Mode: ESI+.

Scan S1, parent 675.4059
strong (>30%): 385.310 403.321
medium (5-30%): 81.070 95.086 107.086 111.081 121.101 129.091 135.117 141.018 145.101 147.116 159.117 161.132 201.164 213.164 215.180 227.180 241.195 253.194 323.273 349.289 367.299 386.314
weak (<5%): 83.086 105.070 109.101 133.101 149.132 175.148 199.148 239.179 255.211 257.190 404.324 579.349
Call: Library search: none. Formula candidates: C36H60NaO10+, score 0.17. Small ions: 161.132 C12H17+, 159.117 C12H15+, 147.116 C11H15+, 145.101 C11H13+, 135.117 C10H15+, 121.101 C9H13+, 111.081 C7H11O+, 107.086 C8H11+, 95.086 C7H11+, 81.070 C6H9+. Retention 268 s.

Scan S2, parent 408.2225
strong (>30%): 81.070 [C6H9+] 137.132 [C10H17+] 155.143 [C10H19O+] 215.164 [C12H23O3+]
medium (5-30%): 95.085 [C7H11+]
weak (<5%): 67.054 [C5H7+] 114.066 138.136 156.146 161.132 197.153 [C12H21O2+]
Call: Ion C18H34NO9+, likely [M+NH4]+ of C18H30O9; structure open. Retention 265 s.

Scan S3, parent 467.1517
strong (>30%): 291.120 [C14H20NaO5+]
medium (5-30%): 76.039 158.081 159.117 [C12H15+] 199.148 [C15H19+] 209.132 [C16H17+] 213.164 [C16H21+] 227.143 [C16H19O+] 292.123 319.241 320.245 337.252 338.255 412.285 413.288 430.295
weak (<5%): 81.070 95.085 107.085 [C8H11+] 133.101 147.117 211.148 225.164 227.179 [C17H23+]
Call: Ion C20H28NaO11+, likely [M+Na]+ of C20H28O11; structure open. Retention 269 s.
Candidates for C20H28O11 [M+Na]+, with the chance of each: CC12CCC(C(=O)OC3OC(C(=O)O)C(O)C(O)C3O)C(CCC(=O)O)C1CCC2=O: 24%; other: 76%

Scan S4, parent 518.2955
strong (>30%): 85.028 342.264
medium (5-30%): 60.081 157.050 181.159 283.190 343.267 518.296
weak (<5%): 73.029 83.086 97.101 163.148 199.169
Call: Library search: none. Formula: undetermined. Mass differences fit C6H8O6 to 342.264. Small ions: 85.028 C4H5O2+, 60.081 C3H10N+. Possible markers: 85.028 (the acylcarnitine marker). Retention 266 s.

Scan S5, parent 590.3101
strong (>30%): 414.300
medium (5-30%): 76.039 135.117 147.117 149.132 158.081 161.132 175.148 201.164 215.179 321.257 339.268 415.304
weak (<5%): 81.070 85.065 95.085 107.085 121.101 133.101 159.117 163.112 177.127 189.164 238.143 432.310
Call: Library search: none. Formula candidates: C35H44NO7+, score 0.47; C28H49NO10P+, score 0.18; C27H48N3O9S+, score 0.11. Small ions: 161.132 C12H17+, 158.081 C7H12NO3+, 149.132 C11H17+, 147.117 C11H15+, 135.117 C10H15+, 76.039 C2H6NO2+. Retention 269 s.

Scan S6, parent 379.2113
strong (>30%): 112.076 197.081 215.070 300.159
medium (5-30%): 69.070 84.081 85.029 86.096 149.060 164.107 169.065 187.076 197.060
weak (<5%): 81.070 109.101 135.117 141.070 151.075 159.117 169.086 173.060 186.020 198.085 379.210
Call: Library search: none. Formula: undetermined. Small ions: 164.107 C10H14NO+, 86.096 C5H12N+, 85.029 C4H5O2+, 84.081 C5H10N+, 69.070 C5H9+. Retention 266 s.

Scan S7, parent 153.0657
strong (>30%): 153.066 [C7H9N2O2+ (precursor)]
weak (<5%): 56.965 61.040 68.008 71.049 [C4H7O+ (loss of C3H2N2O)] 77.013 [C4HN2+ (loss of C3H8O2)] 80.050 [C5H6N+ (loss of C2H3NO2)] 86.018 88.023 89.023 93.070 100.020 100.029 107.049 107.085 108.044 [C6H6NO+ (loss of CH3NO)] 108.081 110.060 [C6H8NO+ (loss of HNCO)] 122.024 [C6H4NO2+ (loss of CH5N)] 126.055 [C6H8NO2+ (loss of HCN)] 135.044 135.055 [C7H7N2O+ (loss of H2O)] 136.039 [C7H6NO2+ (loss of NH3)] 136.075
Call: Likely N1-Methyl-2-pyridone-5-carboxamide, Cn1cc(C(N)=O)ccc1=O (C7H8N2O2, [M+H]+). Retention 268 s.
Candidates for C7H8N2O2 [M+H]+, with the chance of each: N1-Methyl-2-pyridone-5-carboxamide, Cn1cc(C(N)=O)ccc1=O: 86%; other: 14%

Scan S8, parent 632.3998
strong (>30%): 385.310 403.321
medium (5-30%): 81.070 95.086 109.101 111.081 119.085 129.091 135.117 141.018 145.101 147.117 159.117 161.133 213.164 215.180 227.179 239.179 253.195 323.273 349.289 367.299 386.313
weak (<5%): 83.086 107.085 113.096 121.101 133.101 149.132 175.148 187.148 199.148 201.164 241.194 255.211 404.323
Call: Ion C32H58NO11+, likely [M+NH4]+ of C32H54O11; structure open. Retention 268 s.

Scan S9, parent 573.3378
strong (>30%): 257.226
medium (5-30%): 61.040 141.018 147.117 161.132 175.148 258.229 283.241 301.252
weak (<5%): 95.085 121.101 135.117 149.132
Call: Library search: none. Formula candidates: C28H49N2O10+, score 0.30. Small ions: 161.132 C12H17+, 147.117 C11H15+. Retention 269 s.

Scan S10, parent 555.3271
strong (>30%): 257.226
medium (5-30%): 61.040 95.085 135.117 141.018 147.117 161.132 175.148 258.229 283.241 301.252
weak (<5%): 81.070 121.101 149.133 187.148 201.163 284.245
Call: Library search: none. Formula candidates: C28H47N2O9+, score 0.35. Small ions: 161.132 C12H17+, 147.117 C11H15+, 135.117 C10H15+, 95.085 C7H11+. Retention 270 s.

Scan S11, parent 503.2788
strong (>30%): 85.028 [C4H5O2+] 162.112 [C7H16NO3+] 503.278 [C24H43N2O7S+ (precursor)]
medium (5-30%): 60.081 [C3H10N+] 81.070 [C6H9+] 95.085 [C7H11+] 109.101 [C8H13+] 114.066 122.027 [C3H8NO2S+] 130.086 [C6H12NO2+] 144.102 [C7H14NO2+] 164.037 [C5H10NO3S+] 179.143 [C12H19O+] 197.153 [C12H21O2+] 280.172 [C16H26NOS+] 281.174 [C16H25O4+]
weak (<5%): 61.040 67.055 [C5H7+] 69.070 84.081 95.049 103.039 [C4H7O3+] 107.085 121.101 130.050 137.132 161.132 [C12H17+] 163.116 207.101 209.117 [C12H17O3+] 326.232
Call: Best ion formula, uncertain: C24H43N2O7S+. Retention 264 s.
Candidates for C24H42N2O7S [M+H]+, with the chance of each: CCCCCCCC=CC(CC(=O)OC(CC(=O)[O-])C[N+](C)(C)C)SCC(NC(C)=O)C(=O)O (in silico): 10%; CCCCCCCC=CC(CC(=O)OC(CCC(=O)[O-])[N+](C)(C)C)SCC(NC(C)=O)C(=O)O (in silico): 4%; other: 86%

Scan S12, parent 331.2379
strong (>30%): 61.040 81.070 [C6H9+] 147.117 [C11H15+] 157.101 [C12H13+] 239.179 [C18H23+ (loss of C2H8N2O2)] 253.195 [C19H25+ (loss of CH6N2O2)] 271.205 [C19H27O+ (loss of CH4N2O)] 285.184 [C19H25O2+ (loss of CH6N2)]
medium (5-30%): 85.028 [C4H5O2+] 93.070 [C7H9+] 95.086 [C7H11+] 105.070 [C8H9+] 107.086 [C8H11+] 109.101 [C8H13+] 119.086 [C9H11+] 121.101 [C9H13+] 122.027 123.117 [C9H15+] 130.050 131.086 [C10H11+] 133.101 [C10H13+] 135.116 [C10H15+] 145.101 [C11H13+] 149.060 [C9H9O2+] 159.117 [C12H15+] 171.117 [C13H15+] 173.133 [C13H17+] 175.076 [C11H11O2+] 183.117 [C14H15+] 197.133 [C15H17+] 200.070 203.034 211.148 [C16H19+] 240.183 254.198 272.209
Call: Best ion formula, uncertain: C20H31N2O2+. The call may need more than this one scan. Retention 264 s.

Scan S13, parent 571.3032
strong (>30%): 58.066 [C3H8N+] 59.073 85.028 [C4H5O2+] 144.102 [C7H14NO2+] 243.146 392.280 [C23H38NO4+]
medium (5-30%): 60.081 [C3H10N+] 81.070 [C6H9+] 105.070 [C8H9+] 107.086 [C8H11+] 119.086 [C9H11+] 133.101 [C10H13+] 135.117 [C10H15+] 184.073 197.081 [C10H13O4+] 203.115 216.123 [C10H18NO4+] 268.155 [C14H22NO4+] 281.226 [C21H29+] 299.235 [C21H31O+] 317.248 [C21H33O2+] 393.287 394.295 [C23H40NO4+] 442.262 [C23H40NO5S+]
weak (<5%): 61.040 91.054 93.070 [C7H9+] 95.086 [C7H11+] 114.066 147.117 242.138 [C12H20NO4+] 244.150 256.155 [C13H22NO4+] 313.224 333.207 [C20H29O4+] 410.290
Call: Best ion formula, uncertain: C28H47N2O8S+. Retention 268 s.

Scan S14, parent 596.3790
strong (>30%): 126.055 [C6H8NO2+] 138.055 [C7H8NO2+] 168.065 [C8H10NO3+] 186.076 [C8H12NO4+] 204.087 [C8H14NO5+]
medium (5-30%): 84.044 [C4H6NO+] 98.060 [C5H8NO+] 144.065 [C6H10NO3+]
weak (<5%): 81.070 135.116 [C10H15+] 139.058 147.117 205.090 357.279 [C24H37O2+]
Call: Tentatively CC(=O)NC1C(OC2CC3C4CCC(C(C)CCC(=O)O)C4(C)CCC3C3(C)CCC(O)CC23)OC(CO)C(O)C1O or a related isomer (C32H53NO9, [M+H]+). Class: Steroids and steroid derivatives. Retention 264 s.
Candidates for C32H53NO9 [M+H]+, with the chance of each: CC(=O)NC1C(OC2CC3C4CCC(C(C)CCC(=O)O)C4(C)CCC3C3(C)CCC(O)CC23)OC(CO)C(O)C1O: 11%; CC(=O)NC1C(OC2CCC3(C)C(C2)CC(O)C2C3CCC3(C)C(C(C)CCC(=O)O)CCC23)OC(CO)C(O)C1O: 8%; CC(=O)NC1C(OC2CC3CC(O)CCC3(C)C3CCC4(C)C(C(C)CCC(=O)O)CCC4C23)OC(CO)C(O)C1O: 5%; CC(=O)NC1C(OC2CCC3(C)C(CCC4C3CC(O)C3(C)C(C(C)CCC(=O)O)CCC43)C2)OC(CO)C(O)C1O: 5%; CC(=O)NC1C(OC2CCC3(C)C(C2)C(O)CC2C4CCC(C(C)CCC(=O)O)C4(C)CCC23)OC(CO)C(O)C1O: 4%; other: 67%

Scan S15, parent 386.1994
strong (>30%): 69.070 [C5H9+] 114.055 [C5H8NO2+] 160.060 [C6H10NO4+]
medium (5-30%): 55.055 [C4H7+] 67.055 [C5H7+] 70.065 [C4H8N+] 79.054 [C6H7+] 81.070 [C6H9+] 85.028 [C4H5O2+] 88.039 [C3H6NO2+] 91.054 [C7H7+] 93.070 [C7H9+] 95.085 [C7H11+] 96.044 [C5H6NO+] 97.011 [C5H5S+] 100.039 [C4H6NO2+] 105.070 [C8H9+] 107.085 [C8H11+] 109.101 [C8H13+] 116.070 [C5H10NO2+] 117.070 [C9H9+] 119.085 [C9H11+] 121.101 [C9H13+] 123.026 [C7H7S+] 129.996 [C4H4NO2S+] 131.085 [C10H11+] 133.101 [C10H13+] 140.034 [C6H6NO3+] 142.050 [C6H8NO3+] 145.101 [C11H13+] 158.045 [C6H8NO4+] 161.132 [C12H17+] 262.162 [C16H24NS+] 308.167 [C17H26NO2S+ (loss of C2H6O3)] 322.183 [C18H28NO2S+ (loss of CH2O2 + H2O)] 368.189 [C19H30NO4S+ (loss of H2O)]
Call: Best ion formula, uncertain: C19H32NO5S+. Retention 266 s.

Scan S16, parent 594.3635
strong (>30%): 126.055 [C6H8NO2+] 138.055 [C7H8NO2+] 204.087 [C8H14NO5+]
medium (5-30%): 84.044 [C4H6NO+] 144.065 [C6H10NO3+] 168.065 [C8H10NO3+] 186.076 [C8H12NO4+]
weak (<5%): 81.070 95.085 127.058 159.117 [C12H15+] 205.090 257.156
Call: Tentatively CC(=O)NC1C(OC2C=C3CC(O)CCC3(C)C3CCC4(C)C(C(C)CCC(=O)O)CCC4C23)OC(CO)C(O)C1O or a related isomer (C32H51NO9, [M+H]+). Class: Steroids and steroid derivatives. Retention 267 s.
Candidates, with the chance of each: CC(=O)NC1C(OC2C=C3CC(O)CCC3(C)C3CCC4(C)C(C(C)CCC(=O)O)CCC4C23)OC(CO)C(O)C1O as [M+H]+: 34%; CC(=O)NC1C(OC2CCC3(C)C(C2)C(O)C(O)C2C4CCC(C(C)CCC(=O)O)C4(C)CCC23)OC(CO)C(O)C1O as [M+H-H2O]+: 8%; other: 58%

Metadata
Sample origin: Homo sapiens
Mass spectrometer: Q Exactive
Preparation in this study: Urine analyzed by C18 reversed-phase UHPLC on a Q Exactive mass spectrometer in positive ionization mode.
Sample: clinical group: healthy; material: urine; method: C18 RP-UHPLC positive mode, Q Exactive
Study: SEED Grants - - Urine
